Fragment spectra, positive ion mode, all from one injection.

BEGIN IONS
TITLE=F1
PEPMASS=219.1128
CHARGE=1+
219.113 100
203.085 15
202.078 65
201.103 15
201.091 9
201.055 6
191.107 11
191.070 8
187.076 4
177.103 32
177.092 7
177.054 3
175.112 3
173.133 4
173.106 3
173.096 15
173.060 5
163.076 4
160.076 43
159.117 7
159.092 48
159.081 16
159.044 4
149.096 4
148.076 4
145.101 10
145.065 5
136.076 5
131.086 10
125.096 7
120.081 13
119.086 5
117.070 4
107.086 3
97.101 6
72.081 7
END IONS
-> Ion C12H15N2O2+, likely [M+H]+ of C12H14N2O2; structure open. Estimated probability 0.78. Retention time: 3.6 min.
Annotated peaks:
  m/z 219.113 precursor
  m/z 201.103 C12H13N2O+ (H2O lost)
  m/z 177.103 C10H13N2O+ (C2H2O lost)
  m/z 177.092 C11H13O2+ (CH2N2 lost)
  m/z 173.106 C11H13N2+ (CH2O2 lost)
  m/z 173.060 C11H9O2+ (CH6N2 lost)
  m/z 163.076 C10H11O2+ (C2H4N2 lost)
  m/z 160.076 C10H10NO+ (C2H5NO lost)
  m/z 159.092 C10H11N2+ (C2H4O2 lost)
  m/z 159.081 C11H11O+ (CH4N2O lost)
  m/z 159.044 C10H7O2+ (C2H8N2 lost)
  m/z 149.096 C10H13O+ (C2H2N2O lost)
  m/z 148.076 C9H10NO+ (C3H5NO lost)
  m/z 145.101 C11H13+ (CH2N2O2 lost)
  m/z 145.065 C10H9O+ (C2H6N2O lost)
  m/z 136.076 C8H10NO+ (C4H5NO lost)
  m/z 131.086 C10H11+ (C2H4N2O2 lost)
  m/z 125.096 C8H13O+ (C4H2N2O lost)
  m/z 120.081 C8H10N+ (C4H5NO2 lost)
  m/z 119.086 C9H11+
  m/z 117.070 C9H9+
  m/z 107.086 C8H11+
  m/z 72.081 C4H10N+

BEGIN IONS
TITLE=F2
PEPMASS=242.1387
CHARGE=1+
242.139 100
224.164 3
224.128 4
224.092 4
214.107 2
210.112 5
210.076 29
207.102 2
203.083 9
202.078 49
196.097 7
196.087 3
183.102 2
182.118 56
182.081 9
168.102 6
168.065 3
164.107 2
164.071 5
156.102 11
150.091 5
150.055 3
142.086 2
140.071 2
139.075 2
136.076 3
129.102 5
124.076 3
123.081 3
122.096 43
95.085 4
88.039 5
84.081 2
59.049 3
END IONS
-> Ion C12H20NO4+, likely [M+H]+ of C12H19NO4; structure open. Estimated probability 0.80. Retention time: 3.6 min.
Annotated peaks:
  m/z 242.139 precursor
  m/z 224.128 C12H18NO3+ (H2O lost)
  m/z 210.112 C11H16NO3+ (CH4O lost)
  m/z 196.097 C10H14NO3+ (C2H6O lost)
  m/z 183.102 C10H15O3+ (C2H5NO lost)
  m/z 182.118 C10H16NO2+ (C2H4O2 lost)
  m/z 182.081 C9H12NO3+ (C3H8O lost)
  m/z 168.102 C9H14NO2+ (C3H6O2 lost)
  m/z 168.065 C8H10NO3+ (C4H10O lost)
  m/z 164.071 C9H10NO2+ (C3H10O2 lost)
  m/z 156.102 C8H14NO2+ (C4H6O2 lost)
  m/z 150.091 C9H12NO+ (C3H8O3 lost)
  m/z 142.086 C7H12NO2+
  m/z 140.071 C7H10NO2+
  m/z 139.075 C8H11O2+
  m/z 136.076 C8H10NO+
  m/z 124.076 C7H10NO+
  m/z 123.081 C8H11O+
  m/z 122.096 C8H12N+
  m/z 95.085 C7H11+
  m/z 88.039 C3H6NO2+
  m/z 59.049 C3H7O+

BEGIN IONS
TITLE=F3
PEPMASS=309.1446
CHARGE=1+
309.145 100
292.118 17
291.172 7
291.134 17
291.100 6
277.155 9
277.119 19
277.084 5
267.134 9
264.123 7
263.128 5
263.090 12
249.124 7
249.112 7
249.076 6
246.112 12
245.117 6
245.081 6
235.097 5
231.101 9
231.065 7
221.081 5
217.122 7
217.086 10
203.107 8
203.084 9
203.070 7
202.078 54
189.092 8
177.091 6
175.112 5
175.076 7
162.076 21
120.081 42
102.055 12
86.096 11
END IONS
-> Ion C15H21N2O5+, likely [M+H]+ of C15H20N2O5; structure open. Estimated probability 0.95. Retention time: 3.6 min.
Annotated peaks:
  m/z 309.145 precursor
  m/z 292.118 C15H18NO5+ (NH3 lost)
  m/z 291.134 C15H19N2O4+ (H2O lost)
  m/z 277.119 C14H17N2O4+ (CH4O lost)
  m/z 267.134 C13H19N2O4+ (C2H2O lost)
  m/z 264.123 C14H18NO4+ (CH3NO lost)
  m/z 249.112 C14H17O4+ (CH4N2O lost)
  m/z 249.076 C13H13O5+ (C2H8N2 lost)
  m/z 246.112 C14H16NO3+ (CH5NO2 lost)
  m/z 245.081 C14H13O4+ (CH8N2O lost)
  m/z 235.097 C13H15O4+ (C2H6N2O lost)
  m/z 231.101 C14H15O3+ (CH6N2O2 lost)
  m/z 231.065 C13H11O4+ (C2H10N2O lost)
  m/z 221.081 C12H13O4+ (C3H8N2O lost)
  m/z 217.122 C14H17O2+ (CH4N2O3 lost)
  m/z 217.086 C13H13O3+ (C2H8N2O2 lost)
  m/z 203.107 C13H15O2+
  m/z 189.092 C12H13O2+
  m/z 177.091 C11H13O2+
  m/z 175.112 C12H15O+
  m/z 175.076 C11H11O2+
  m/z 162.076 C6H12NO4+
  m/z 120.081 C8H10N+
  m/z 102.055 C4H8NO2+
  m/z 86.096 C5H12N+

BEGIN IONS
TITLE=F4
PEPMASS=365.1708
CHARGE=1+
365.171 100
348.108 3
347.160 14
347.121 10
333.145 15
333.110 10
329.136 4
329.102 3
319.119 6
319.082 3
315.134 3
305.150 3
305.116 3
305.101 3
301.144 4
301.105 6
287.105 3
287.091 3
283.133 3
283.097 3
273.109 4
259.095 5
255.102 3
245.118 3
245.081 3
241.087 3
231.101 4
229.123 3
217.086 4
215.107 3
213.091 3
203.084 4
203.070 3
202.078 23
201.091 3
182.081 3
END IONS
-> Ion formula probably C18H25N2O6+. This ion alone may not settle the call. Estimated probability 0.58. Retention time: 3.7 min.
Annotated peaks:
  m/z 365.171 precursor
  m/z 347.160 C18H23N2O5+ (H2O lost)
  m/z 333.145 C17H21N2O5+ (CH4O lost)
  m/z 315.134 C17H19N2O4+ (CH6O2 lost)
  m/z 305.150 C16H21N2O4+ (C2H4O2 lost)
  m/z 305.101 C16H17O6+ (C2H8N2 lost)
  m/z 287.091 C16H15O5+ (C2H10N2O lost)
  m/z 283.097 C17H15O4+ (CH10N2O2 lost)
  m/z 255.102 C16H15O3+
  m/z 245.118 C15H17O3+
  m/z 245.081 C14H13O4+
  m/z 241.087 C15H13O3+
  m/z 231.101 C14H15O3+
  m/z 229.123 C15H17O2+
  m/z 217.086 C13H13O3+
  m/z 215.107 C14H15O2+
  m/z 213.091 C14H13O2+
  m/z 201.091 C13H13O2+
  m/z 182.081 C9H12NO3+

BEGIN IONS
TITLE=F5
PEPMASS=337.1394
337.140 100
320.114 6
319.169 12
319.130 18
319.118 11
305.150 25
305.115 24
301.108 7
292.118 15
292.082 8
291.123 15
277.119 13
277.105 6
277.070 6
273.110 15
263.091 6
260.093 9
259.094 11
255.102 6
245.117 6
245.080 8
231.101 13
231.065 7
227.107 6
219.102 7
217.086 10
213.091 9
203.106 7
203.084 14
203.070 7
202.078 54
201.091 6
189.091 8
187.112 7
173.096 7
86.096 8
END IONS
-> Ion formula probably C16H21N2O6+. Retention time: 3.8 min.

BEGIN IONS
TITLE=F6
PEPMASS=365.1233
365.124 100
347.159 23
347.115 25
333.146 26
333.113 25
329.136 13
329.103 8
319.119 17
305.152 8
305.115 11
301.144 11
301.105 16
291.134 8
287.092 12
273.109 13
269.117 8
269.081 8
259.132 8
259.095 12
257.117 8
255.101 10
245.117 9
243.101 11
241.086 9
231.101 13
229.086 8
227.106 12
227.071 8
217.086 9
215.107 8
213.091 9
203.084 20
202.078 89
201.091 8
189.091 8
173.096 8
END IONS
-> The ion is C18H21O8+. This ion alone may not settle the call. Retention time: 3.8 min.

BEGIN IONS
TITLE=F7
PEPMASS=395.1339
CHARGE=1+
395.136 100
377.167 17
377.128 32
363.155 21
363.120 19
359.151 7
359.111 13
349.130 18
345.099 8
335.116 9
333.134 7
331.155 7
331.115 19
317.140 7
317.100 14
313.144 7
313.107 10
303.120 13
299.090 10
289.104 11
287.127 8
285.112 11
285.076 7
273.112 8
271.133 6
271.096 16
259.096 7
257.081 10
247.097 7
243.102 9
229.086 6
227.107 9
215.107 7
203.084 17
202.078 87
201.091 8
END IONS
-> The ion is C19H23O9+. This ion alone may not settle the call. Retention time: 3.8 min.

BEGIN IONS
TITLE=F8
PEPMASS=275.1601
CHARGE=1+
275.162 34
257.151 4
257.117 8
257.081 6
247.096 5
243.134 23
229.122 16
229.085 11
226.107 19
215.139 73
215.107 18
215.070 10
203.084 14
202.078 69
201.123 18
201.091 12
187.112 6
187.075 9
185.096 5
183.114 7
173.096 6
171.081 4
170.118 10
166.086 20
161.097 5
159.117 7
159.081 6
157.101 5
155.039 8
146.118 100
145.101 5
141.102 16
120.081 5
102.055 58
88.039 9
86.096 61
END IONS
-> Ion C12H23N2O5+, likely [M+H]+ of C12H22N2O5; structure open. Class: Carboxylic acids and derivatives. A better scan would help confirm this. Estimated probability 0.82. Retention time: 3.8 min.
Annotated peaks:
  m/z 275.162 precursor
  m/z 243.134 C11H19N2O4+ (CH4O lost)
  m/z 226.107 C11H16NO4+ (CH7NO lost)
  m/z 215.139 C10H19N2O3+ (C2H4O2 lost)
  m/z 201.123 C9H17N2O3+ (C3H6O2 lost)
  m/z 183.114 C9H15N2O2+ (C3H8O3 lost)
  m/z 170.118 C9H16NO2+
  m/z 166.086 C9H12NO2+
  m/z 161.097 C11H13O+
  m/z 159.081 C11H11O+
  m/z 146.118 C7H16NO2+
  m/z 145.101 C11H13+
  m/z 141.102 C7H13N2O+
  m/z 120.081 C8H10N+
  m/z 102.055 C4H8NO2+
  m/z 88.039 C3H6NO2+
  m/z 86.096 C5H12N+

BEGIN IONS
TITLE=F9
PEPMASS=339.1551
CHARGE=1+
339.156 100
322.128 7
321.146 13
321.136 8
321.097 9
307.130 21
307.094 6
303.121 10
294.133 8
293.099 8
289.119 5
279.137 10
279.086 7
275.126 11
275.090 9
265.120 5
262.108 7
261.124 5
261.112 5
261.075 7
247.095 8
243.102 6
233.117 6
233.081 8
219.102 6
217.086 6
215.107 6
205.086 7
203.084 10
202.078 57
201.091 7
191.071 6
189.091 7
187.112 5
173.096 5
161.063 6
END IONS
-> The ion is C16H23N2O6+. A better scan would help confirm this. Retention time: 3.8 min.

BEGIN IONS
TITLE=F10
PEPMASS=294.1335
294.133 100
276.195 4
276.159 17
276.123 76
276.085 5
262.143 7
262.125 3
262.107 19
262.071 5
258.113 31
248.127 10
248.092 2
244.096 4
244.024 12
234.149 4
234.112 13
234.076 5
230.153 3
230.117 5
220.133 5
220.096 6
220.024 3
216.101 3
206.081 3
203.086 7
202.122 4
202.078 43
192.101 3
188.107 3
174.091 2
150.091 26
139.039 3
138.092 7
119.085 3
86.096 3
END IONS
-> Ion C15H20NO5+, likely [M+H]+ of C15H19NO5; structure open. Estimated probability 0.71. Retention time: 3.8 min.
Annotated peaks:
  m/z 294.133 precursor
  m/z 276.123 C15H18NO4+ (H2O lost)
  m/z 262.107 C14H16NO4+ (CH4O lost)
  m/z 258.113 C15H16NO3+ (2 H2O lost)
  m/z 248.127 C14H18NO3+ (CH2O2 lost)
  m/z 244.096 C14H14NO3+ (CH6O2 lost)
  m/z 234.112 C13H16NO3+ (C2H4O2 lost)
  m/z 234.076 C12H12NO4+ (C3H8O lost)
  m/z 230.117 C14H16NO2+ (CH2O2 + H2O lost)
  m/z 220.133 C13H18NO2+ (C2H2O3 lost)
  m/z 220.096 C12H14NO3+ (C3H6O2 lost)
  m/z 202.122 C13H16NO+ (C2H4O4 lost)
  m/z 192.101 C11H14NO2+
  m/z 188.107 C12H14NO+
  m/z 150.091 C9H12NO+
  m/z 139.039 C7H7O3+
  m/z 138.092 C8H12NO+
  m/z 119.085 C9H11+
  m/z 86.096 C5H12N+

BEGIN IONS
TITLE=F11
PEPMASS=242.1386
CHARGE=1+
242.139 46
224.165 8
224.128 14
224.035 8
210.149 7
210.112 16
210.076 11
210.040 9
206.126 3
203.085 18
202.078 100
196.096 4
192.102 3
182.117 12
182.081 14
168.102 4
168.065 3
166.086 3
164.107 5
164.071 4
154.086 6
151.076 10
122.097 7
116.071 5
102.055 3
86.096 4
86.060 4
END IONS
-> Ion formula probably C12H20NO4+. Retention time: 3.8 min.

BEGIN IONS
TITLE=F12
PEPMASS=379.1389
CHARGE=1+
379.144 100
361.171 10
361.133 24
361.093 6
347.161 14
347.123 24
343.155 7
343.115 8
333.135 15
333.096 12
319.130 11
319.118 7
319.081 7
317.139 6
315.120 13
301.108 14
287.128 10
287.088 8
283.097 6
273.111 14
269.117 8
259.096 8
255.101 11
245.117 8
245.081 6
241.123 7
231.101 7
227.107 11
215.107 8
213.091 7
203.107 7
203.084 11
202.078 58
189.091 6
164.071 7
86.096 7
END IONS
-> Losses from the precursor: C2H4O2 to 319.118, C6H8O6 to 203.107. Small ions: 86.096 C5H12N+. Retention time: 3.9 min.

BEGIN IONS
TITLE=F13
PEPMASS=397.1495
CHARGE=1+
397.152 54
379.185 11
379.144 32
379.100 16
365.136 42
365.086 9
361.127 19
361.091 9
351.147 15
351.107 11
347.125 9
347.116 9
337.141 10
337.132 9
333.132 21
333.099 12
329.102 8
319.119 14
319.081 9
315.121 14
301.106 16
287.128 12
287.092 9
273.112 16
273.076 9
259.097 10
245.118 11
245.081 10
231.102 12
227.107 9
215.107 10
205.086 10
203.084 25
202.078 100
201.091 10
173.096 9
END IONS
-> Losses from the precursor: C2H6O to 351.107. Retention time: 3.9 min.

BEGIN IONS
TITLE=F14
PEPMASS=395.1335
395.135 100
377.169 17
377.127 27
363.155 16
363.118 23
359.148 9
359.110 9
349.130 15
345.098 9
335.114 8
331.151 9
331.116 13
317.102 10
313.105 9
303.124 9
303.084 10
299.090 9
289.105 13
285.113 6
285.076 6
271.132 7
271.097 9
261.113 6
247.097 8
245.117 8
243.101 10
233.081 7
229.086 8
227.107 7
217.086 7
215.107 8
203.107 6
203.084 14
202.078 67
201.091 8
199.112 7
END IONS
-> Ion formula probably C19H23O9+. This ion alone may not settle the call. Retention time: 3.9 min.

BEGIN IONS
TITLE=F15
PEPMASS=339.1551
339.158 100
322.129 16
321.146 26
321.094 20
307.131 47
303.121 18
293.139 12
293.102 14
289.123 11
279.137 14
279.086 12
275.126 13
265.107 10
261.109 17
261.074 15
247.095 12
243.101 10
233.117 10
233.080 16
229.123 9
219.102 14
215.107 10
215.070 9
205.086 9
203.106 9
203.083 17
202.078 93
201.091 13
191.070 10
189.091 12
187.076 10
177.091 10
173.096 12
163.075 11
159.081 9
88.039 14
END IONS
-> Losses from the precursor: NH3 to 322.129, C6H6 to 261.109. Small ions: 88.039 C3H6NO2+. Retention time: 3.9 min.

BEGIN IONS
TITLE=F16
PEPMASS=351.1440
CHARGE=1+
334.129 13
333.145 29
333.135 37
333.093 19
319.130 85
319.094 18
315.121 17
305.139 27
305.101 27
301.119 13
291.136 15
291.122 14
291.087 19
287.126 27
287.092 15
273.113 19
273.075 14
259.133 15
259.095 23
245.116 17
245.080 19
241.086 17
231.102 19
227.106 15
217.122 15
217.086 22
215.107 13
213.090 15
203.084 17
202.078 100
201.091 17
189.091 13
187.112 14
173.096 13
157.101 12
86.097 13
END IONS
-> Losses from the precursor: CH2O2 to 305.139, C2H4O2 to 291.122, C6H10O5 to 189.091. Small ions: 157.101 C12H13+, 86.097 C5H12N+. Retention time: 3.9 min.

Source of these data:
Listed for the study as a whole: Synechococcus, environmental samples
Instrument: Orbitrap Exploris 480
Study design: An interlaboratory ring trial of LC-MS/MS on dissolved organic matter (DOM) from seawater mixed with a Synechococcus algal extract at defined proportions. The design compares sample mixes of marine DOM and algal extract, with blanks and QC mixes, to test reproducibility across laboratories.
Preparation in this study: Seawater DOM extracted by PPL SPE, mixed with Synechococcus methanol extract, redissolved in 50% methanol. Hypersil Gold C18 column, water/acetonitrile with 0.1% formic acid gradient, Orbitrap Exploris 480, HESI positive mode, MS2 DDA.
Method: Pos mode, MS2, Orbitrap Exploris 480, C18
Material: DOM extract with medium algal extract (15 ug)
Dataset: DOM Interlab Ring Trial LCMS - Lab 26
Accession: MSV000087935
